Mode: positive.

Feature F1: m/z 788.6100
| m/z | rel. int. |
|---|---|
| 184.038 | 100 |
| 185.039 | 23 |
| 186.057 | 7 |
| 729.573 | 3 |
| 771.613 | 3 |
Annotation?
Best ion formula, uncertain: C44H87NO8P+. This ion alone may not settle the call. RT = 20.7 min

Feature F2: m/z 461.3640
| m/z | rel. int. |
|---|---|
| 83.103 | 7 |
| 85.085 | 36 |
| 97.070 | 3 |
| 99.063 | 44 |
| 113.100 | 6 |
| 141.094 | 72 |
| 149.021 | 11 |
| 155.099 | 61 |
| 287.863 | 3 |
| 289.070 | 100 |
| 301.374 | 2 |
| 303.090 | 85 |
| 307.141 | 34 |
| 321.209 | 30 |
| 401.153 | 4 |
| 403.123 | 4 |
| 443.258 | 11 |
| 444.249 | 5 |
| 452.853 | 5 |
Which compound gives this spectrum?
The ion is C29H49O4+. A better scan would help confirm this. Some main peaks are unassigned, so the spectrum may be mixed. RT = 20.8 min

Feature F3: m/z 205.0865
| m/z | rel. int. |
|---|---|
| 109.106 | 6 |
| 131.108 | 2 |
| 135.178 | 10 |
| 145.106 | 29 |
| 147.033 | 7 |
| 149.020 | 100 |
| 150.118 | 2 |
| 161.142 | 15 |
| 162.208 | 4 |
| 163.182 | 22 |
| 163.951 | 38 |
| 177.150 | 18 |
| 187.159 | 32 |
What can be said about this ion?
The ion is C12H13O3+. A better scan would help confirm this. Some main peaks are unassigned, so the spectrum may be mixed. RT = 20.9 min

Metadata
MS platform: LTQ Velos ETD
Run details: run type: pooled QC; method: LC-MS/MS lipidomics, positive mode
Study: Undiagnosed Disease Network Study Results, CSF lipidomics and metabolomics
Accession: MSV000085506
